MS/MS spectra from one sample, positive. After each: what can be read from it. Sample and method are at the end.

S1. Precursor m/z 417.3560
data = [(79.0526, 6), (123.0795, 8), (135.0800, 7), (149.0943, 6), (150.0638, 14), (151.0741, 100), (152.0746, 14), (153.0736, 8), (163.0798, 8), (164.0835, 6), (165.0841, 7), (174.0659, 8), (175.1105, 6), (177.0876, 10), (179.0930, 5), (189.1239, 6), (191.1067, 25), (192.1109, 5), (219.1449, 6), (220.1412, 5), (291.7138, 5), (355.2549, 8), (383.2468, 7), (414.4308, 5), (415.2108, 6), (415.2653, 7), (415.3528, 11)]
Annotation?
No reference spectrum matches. Candidate ion formulas, none certain: C24H49O5+ 0.25. Elutes at 9.5 min.

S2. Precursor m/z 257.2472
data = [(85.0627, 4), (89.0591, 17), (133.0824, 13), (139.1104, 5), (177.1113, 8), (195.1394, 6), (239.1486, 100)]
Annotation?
Tentative composition C16H33O2+. Some main peaks are unassigned, so the spectrum may be mixed. Elutes at 2.1 min.

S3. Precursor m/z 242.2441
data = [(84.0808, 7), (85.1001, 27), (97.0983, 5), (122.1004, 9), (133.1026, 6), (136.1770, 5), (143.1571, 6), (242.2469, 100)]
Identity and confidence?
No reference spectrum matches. Formula: undetermined. Elutes at 7.6 min.

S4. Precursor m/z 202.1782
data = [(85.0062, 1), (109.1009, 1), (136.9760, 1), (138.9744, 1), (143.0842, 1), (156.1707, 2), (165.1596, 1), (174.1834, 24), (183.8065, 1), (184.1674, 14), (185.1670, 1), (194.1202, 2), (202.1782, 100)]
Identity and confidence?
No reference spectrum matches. Formula: undetermined. Neutral losses: H2O to 184.1674, CO to 174.1834. Elutes at 4.4 min.

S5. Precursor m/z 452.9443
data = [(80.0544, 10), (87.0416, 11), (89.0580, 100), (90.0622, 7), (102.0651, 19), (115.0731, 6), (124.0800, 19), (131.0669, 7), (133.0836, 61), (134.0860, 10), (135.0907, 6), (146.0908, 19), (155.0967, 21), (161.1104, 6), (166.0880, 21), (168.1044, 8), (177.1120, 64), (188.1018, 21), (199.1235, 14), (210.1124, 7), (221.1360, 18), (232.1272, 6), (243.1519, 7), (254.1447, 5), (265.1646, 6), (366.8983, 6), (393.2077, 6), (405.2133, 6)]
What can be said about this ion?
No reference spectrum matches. Formula: undetermined. By mass alone: 135.0907 C8H11N2+, 102.0651 C3H8N3O+. Elutes at 3.7 min.

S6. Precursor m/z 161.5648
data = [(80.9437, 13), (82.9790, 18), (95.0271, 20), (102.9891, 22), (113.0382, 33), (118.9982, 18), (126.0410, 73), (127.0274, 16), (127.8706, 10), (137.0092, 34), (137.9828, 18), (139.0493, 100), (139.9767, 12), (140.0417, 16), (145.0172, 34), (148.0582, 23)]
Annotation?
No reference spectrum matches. Formula: undetermined. Elutes at 2.3 min.

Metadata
Organism: Homo sapiens
MS platform: maXis impact HD
Study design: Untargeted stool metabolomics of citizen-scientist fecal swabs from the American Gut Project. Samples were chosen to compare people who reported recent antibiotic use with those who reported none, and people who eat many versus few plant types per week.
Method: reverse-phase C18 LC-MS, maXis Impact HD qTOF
Extract: 90% ethanol-water
Material: stool (fecal swab)
Data set: American Gut Phase 1 - Metabolomics
Accession: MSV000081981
